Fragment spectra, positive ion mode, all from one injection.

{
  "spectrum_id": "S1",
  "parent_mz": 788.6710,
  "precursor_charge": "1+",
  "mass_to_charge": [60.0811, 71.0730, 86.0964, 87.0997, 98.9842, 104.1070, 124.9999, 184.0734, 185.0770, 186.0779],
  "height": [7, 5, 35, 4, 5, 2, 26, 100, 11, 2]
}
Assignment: By mass alone: 86.0964 C5H12N+, 60.0811 C3H10N+. No formula scored well. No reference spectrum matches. Elutes at 247 s.

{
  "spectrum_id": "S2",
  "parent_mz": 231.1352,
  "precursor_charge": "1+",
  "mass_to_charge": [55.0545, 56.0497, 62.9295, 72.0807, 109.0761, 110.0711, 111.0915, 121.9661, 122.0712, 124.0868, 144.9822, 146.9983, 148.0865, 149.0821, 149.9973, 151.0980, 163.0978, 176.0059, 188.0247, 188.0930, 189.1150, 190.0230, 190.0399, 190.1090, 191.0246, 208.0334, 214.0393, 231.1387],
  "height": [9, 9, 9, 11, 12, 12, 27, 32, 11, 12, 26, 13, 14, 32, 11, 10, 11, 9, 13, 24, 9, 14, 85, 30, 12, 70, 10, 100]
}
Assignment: By mass alone: 163.0978 C8H11N4+, 151.0980 C7H11N4+, 149.0821 C7H9N4+, 148.0865 C8H10N3+, 124.0868 C6H10N3+, 122.0712 C6H8N3+, 111.0915 C6H11N2+, 110.0711 C5H8N3+, 109.0761 C6H9N2+, 72.0807 C4H10N+, 56.0497 C3H6N+, 55.0545 C4H7+. No formula scored well. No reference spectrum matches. Elutes at 261 s.

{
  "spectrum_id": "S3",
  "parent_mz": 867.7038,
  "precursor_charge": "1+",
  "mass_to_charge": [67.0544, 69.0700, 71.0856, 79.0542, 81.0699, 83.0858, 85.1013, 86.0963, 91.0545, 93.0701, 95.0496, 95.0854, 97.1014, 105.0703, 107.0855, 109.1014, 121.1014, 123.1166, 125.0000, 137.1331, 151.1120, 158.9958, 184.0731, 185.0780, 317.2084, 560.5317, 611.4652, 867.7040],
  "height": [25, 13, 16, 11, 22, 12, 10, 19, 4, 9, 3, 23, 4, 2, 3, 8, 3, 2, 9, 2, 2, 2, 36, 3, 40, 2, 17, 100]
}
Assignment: By mass alone: 151.1120 C10H15O+, 121.1014 C9H13+, 109.1014 C8H13+, 107.0855 C8H11+, 97.1014 C7H13+, 95.0854 C7H11+, 95.0496 C6H7O+, 93.0701 C7H9+, 91.0545 C7H7+, 86.0963 C5H12N+, 85.1013 C6H13+, 83.0858 C6H11+, 81.0699 C6H9+, 79.0542 C6H7+, 71.0856 C5H11+, 69.0700 C5H9+, 67.0544 C5H7+. No formula scored well. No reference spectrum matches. Elutes at 270 s.

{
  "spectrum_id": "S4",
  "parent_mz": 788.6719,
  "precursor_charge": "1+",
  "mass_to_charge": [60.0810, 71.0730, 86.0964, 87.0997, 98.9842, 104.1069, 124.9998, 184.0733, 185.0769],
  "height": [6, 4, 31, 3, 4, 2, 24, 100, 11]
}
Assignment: By mass alone: 86.0964 C5H12N+, 60.0810 C3H10N+. No formula scored well. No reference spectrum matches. Elutes at 271 s.

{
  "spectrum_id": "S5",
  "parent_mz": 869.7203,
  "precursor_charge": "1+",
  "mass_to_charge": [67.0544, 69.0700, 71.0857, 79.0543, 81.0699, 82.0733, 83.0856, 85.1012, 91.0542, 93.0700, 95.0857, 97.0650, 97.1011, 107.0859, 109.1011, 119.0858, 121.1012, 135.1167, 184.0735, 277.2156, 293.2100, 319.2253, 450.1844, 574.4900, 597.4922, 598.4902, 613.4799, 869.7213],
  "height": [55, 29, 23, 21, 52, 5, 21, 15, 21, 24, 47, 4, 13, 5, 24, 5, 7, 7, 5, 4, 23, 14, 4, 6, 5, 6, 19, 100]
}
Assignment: By mass alone: 135.1167 C10H15+, 121.1012 C9H13+, 119.0858 C9H11+, 109.1011 C8H13+, 107.0859 C8H11+, 97.1011 C7H13+, 97.0650 C6H9O+, 95.0857 C7H11+, 93.0700 C7H9+, 91.0542 C7H7+, 85.1012 C6H13+, 83.0856 C6H11+, 81.0699 C6H9+, 79.0543 C6H7+, 71.0857 C5H11+, 69.0700 C5H9+, 67.0544 C5H7+. Often a marker: 91.0542 (benzyl or tropylium); isomers are possible. No formula scored well. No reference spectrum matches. Elutes at 320 s.

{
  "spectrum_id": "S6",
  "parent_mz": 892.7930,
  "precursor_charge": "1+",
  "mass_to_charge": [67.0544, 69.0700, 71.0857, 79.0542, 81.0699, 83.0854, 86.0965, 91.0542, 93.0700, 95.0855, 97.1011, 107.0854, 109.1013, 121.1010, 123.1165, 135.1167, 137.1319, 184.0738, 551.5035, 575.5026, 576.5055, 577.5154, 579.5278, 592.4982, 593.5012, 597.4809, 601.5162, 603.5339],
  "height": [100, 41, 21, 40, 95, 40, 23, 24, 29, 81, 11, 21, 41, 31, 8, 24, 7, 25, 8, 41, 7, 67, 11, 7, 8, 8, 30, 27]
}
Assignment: By mass alone: 137.1319 C10H17+, 135.1167 C10H15+, 123.1165 C9H15+, 121.1010 C9H13+, 109.1013 C8H13+, 107.0854 C8H11+, 97.1011 C7H13+, 95.0855 C7H11+, 93.0700 C7H9+, 91.0542 C7H7+, 86.0965 C5H12N+, 83.0854 C6H11+, 81.0699 C6H9+, 79.0542 C6H7+, 71.0857 C5H11+, 69.0700 C5H9+, 67.0544 C5H7+. Often a marker: 91.0542 (benzyl or tropylium); isomers are possible. No formula scored well. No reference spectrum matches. Elutes at 325 s.

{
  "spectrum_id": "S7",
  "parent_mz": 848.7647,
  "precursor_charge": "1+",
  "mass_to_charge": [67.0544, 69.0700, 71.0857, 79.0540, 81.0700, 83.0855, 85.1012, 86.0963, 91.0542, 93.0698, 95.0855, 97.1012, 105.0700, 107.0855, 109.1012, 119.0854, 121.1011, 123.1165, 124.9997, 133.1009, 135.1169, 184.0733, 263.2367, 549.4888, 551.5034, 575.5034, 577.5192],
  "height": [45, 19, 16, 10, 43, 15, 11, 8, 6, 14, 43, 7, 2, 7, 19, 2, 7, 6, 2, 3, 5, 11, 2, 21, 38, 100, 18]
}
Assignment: Ion formula probably C53H100NO6+. What was isolated is the M+2 isotope of that ion. Elutes at 328 s.

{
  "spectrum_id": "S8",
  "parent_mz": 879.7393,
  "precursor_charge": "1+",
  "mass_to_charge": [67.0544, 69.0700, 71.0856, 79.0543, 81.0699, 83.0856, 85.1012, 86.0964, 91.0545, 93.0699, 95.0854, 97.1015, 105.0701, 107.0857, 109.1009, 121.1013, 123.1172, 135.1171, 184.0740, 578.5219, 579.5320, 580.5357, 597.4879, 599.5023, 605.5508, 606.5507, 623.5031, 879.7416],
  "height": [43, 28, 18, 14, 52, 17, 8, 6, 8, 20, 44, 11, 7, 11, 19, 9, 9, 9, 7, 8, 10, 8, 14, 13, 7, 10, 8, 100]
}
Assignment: By mass alone: 135.1171 C10H15+, 123.1172 C9H15+, 121.1013 C9H13+, 109.1009 C8H13+, 107.0857 C8H11+, 105.0701 C8H9+, 97.1015 C7H13+, 95.0854 C7H11+, 93.0699 C7H9+, 91.0545 C7H7+, 86.0964 C5H12N+, 85.1012 C6H13+, 83.0856 C6H11+, 81.0699 C6H9+, 79.0543 C6H7+, 71.0856 C5H11+, 69.0700 C5H9+, 67.0544 C5H7+. Often a marker: 91.0545 (benzyl or tropylium); isomers are possible. No formula scored well. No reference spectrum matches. Elutes at 332 s.

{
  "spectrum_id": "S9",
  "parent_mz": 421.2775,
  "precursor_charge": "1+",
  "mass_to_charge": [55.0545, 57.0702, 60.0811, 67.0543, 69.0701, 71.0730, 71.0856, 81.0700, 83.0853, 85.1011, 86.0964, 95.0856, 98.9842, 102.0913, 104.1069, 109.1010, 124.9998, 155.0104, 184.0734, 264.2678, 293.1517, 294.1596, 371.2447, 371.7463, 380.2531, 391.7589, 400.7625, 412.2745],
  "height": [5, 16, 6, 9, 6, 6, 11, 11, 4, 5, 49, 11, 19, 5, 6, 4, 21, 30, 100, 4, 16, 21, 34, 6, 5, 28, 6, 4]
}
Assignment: By mass alone: 104.1069 C5H14NO+, 95.0856 C7H11+, 86.0964 C5H12N+, 81.0700 C6H9+, 71.0856 C5H11+, 69.0701 C5H9+, 67.0543 C5H7+, 60.0811 C3H10N+, 57.0702 C4H9+. No formula scored well. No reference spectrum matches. Elutes at 340 s.

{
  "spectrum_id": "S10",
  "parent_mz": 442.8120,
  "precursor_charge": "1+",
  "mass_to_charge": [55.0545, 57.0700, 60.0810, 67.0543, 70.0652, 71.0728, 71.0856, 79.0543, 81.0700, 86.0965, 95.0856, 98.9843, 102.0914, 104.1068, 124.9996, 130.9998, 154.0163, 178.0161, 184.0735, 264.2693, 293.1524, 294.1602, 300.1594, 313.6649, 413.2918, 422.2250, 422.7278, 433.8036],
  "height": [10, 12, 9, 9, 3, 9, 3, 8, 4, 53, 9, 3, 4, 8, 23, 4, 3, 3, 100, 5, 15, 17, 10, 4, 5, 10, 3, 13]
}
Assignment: By mass alone: 104.1068 C5H14NO+, 95.0856 C7H11+, 86.0965 C5H12N+, 79.0543 C6H7+, 67.0543 C5H7+, 60.0810 C3H10N+, 57.0700 C4H9+, 55.0545 C4H7+. No formula scored well. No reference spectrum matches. Elutes at 340 s.

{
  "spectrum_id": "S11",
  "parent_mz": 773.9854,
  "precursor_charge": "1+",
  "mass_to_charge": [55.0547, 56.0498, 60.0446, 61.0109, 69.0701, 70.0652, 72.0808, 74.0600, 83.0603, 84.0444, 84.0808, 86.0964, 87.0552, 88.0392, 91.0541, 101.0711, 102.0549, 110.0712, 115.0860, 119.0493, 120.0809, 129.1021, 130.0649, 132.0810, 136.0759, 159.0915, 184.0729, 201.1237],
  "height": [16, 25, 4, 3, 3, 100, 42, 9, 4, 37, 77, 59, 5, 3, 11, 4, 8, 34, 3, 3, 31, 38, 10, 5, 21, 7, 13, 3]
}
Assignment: By mass alone: 159.0915 C10H11N2+, 136.0759 C8H10NO+, 130.0649 C9H8N+, 129.1021 C6H13N2O+, 120.0809 C8H10N+, 110.0712 C5H8N3+, 102.0549 C4H8NO2+, 91.0541 C7H7+, 86.0964 C5H12N+, 84.0808 C5H10N+, 84.0444 C4H6NO+, 74.0600 C3H8NO+, 72.0808 C4H10N+, 70.0652 C4H8N+, 56.0498 C3H6N+, 55.0547 C4H7+. Often a marker: 136.0759 (tyrosine immonium), 120.0809 (phenylalanine immonium), 110.0712 (histidine immonium); isomers are possible. No formula scored well. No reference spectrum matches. Elutes at 354 s.

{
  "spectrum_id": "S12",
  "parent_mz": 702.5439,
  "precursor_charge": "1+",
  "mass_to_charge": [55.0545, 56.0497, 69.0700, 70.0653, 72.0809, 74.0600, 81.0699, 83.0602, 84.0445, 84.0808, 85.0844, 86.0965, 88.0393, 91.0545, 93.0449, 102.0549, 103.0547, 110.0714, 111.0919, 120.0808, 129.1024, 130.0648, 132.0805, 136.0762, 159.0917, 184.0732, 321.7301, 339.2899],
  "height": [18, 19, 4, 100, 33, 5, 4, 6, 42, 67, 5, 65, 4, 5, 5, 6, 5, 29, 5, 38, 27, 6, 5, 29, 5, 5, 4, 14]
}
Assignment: The ion is C39H77NO7P+. A better scan would help confirm this. Elutes at 355 s.
Peak formulas, by exact mass: m/z 339.2899 C21H39O3+; m/z 184.0732 C5H15NO4P+; m/z 136.0762 C8H10NO+; m/z 132.0805 C9H10N+; m/z 130.0648 C9H8N+; m/z 120.0808 C8H10N+; m/z 103.0547 C8H7+; m/z 102.0549 C4H8NO2+; m/z 91.0545 C7H7+; m/z 86.0965 C5H12N+; m/z 84.0808 C5H10N+; m/z 84.0445 C4H6NO+; m/z 81.0699 C6H9+; m/z 74.0600 C3H8NO+; m/z 72.0809 C4H10N+; m/z 70.0653 C4H8N+; m/z 69.0700 C5H9+; m/z 56.0497 C3H6N+; m/z 55.0545 C4H7+

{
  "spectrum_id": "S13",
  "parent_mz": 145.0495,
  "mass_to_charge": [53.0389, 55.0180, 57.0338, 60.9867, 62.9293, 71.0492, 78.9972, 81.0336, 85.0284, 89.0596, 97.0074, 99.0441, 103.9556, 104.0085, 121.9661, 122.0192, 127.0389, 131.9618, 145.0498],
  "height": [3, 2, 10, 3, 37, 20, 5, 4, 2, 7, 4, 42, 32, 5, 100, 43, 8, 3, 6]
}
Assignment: The ion is C6H9O4+. Some main peaks are unassigned, so the spectrum may be mixed. Elutes at 450 s.

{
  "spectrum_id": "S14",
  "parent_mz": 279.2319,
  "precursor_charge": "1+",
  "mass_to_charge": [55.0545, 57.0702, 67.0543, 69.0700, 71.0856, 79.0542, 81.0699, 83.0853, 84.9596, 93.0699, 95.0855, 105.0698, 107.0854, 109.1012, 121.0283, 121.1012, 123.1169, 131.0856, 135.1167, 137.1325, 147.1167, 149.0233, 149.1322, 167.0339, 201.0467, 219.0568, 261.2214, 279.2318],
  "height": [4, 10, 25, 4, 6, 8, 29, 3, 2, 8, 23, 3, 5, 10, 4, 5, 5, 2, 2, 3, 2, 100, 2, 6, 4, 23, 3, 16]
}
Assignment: The ion is C18H31O2+. Possibly formed in the source. Elutes at 450 s.

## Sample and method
Sample origin: Mus musculus
Mass spectrometer: Q Exactive
Preparation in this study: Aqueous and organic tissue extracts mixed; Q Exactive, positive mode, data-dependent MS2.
This injection: extract: aqueous and organic extracts mixed; method: Q Exactive, positive mode, ddMS2; material: oesophagus tissue
Data set: Mice GIMap Oesophagus Positive
